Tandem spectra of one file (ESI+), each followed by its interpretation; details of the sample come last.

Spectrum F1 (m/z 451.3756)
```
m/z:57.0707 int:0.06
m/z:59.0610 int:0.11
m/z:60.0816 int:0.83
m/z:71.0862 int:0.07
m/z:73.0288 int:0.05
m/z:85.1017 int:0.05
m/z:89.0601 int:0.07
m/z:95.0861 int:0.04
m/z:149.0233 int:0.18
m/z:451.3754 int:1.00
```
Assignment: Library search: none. Formula: undetermined. Fragments with one fitting formula: 149.0233 C8H5O3+, 95.0861 C7H11+, 89.0601 C4H9O2+, 85.1017 C6H13+, 73.0288 C3H5O2+, 71.0862 C5H11+, 59.0610 C2H7N2+. Often a marker: 149.0233 (phthalate); isomers are possible. Elutes at 468 s.

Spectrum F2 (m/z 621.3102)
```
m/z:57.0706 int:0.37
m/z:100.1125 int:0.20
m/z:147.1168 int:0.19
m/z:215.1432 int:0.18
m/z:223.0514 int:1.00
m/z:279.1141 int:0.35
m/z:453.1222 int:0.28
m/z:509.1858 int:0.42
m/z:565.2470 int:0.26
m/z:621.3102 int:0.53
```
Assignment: C33H51O7P2+; most likely C33H50O7P2 as [M+H]+. No structure assigned. Elutes at 437 s.

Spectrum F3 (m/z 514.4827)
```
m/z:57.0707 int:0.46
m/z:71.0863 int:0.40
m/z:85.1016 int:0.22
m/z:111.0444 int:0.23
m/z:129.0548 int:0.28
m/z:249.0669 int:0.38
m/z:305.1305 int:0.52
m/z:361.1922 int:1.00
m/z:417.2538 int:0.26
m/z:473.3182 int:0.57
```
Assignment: Composition C31H64NO4+; not identified further. Another ion of the same compound would help confirm this. Much of the strong signal is not assigned to this ion. Elutes at 456 s.

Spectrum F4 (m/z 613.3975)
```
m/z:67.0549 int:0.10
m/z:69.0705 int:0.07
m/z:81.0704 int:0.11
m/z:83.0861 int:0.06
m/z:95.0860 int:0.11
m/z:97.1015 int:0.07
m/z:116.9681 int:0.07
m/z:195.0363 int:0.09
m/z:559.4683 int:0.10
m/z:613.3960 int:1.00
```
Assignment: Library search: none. Formula: undetermined. Fragments with one fitting formula: 97.1015 C7H13+, 95.0860 C7H11+, 83.0861 C6H11+, 81.0704 C6H9+, 69.0705 C5H9+, 67.0549 C5H7+. Elutes at 441 s.

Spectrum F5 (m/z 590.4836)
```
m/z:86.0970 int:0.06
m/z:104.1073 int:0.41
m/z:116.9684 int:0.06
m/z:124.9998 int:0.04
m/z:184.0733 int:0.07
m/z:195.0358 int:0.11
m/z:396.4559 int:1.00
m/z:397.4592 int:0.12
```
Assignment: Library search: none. Formula: undetermined. Fragments with one fitting formula: 104.1073 C5H14NO+, 86.0970 C5H12N+. Often a marker: 104.1073 (choline); isomers are possible. Elutes at 470 s.

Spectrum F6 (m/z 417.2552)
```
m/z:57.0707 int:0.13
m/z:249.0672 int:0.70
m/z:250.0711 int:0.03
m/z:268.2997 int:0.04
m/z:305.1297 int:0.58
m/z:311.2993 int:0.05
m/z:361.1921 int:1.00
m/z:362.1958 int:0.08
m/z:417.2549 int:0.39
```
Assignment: C25H38O3P+; most likely C25H37O3P as [M+H]+. No structure assigned. Elutes at 450 s.

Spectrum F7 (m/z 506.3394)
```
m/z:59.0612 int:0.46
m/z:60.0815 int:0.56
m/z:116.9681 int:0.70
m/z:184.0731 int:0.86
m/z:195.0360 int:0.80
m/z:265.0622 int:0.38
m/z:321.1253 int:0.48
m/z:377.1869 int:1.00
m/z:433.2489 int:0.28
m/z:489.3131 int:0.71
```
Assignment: Tentative composition C29H49NO4P+. Another ion of the same compound would help confirm this. Elutes at 460 s.
Annotated peaks: m/z 489.3131 C29H46O4P+ (NH3 lost) | m/z 321.1253 C17H22O4P+ (C12H27N lost) | m/z 265.0622 C13H14O4P+ | m/z 184.0731 C5H15NO4P+

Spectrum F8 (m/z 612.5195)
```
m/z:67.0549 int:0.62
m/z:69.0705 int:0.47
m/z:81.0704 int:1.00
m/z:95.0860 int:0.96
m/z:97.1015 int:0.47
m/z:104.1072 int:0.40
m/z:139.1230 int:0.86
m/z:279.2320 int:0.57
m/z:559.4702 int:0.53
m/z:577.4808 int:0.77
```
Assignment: Tentative composition C36H70NO6+. Elutes at 453 s.
Annotated peaks: m/z 279.2320 C18H31O2+ | m/z 97.1015 C7H13+ | m/z 95.0860 C7H11+ | m/z 81.0704 C6H9+ | m/z 69.0705 C5H9+ | m/z 67.0549 C5H7+

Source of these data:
Source: Homo sapiens
Acquired on: Q-Exactive MS
Study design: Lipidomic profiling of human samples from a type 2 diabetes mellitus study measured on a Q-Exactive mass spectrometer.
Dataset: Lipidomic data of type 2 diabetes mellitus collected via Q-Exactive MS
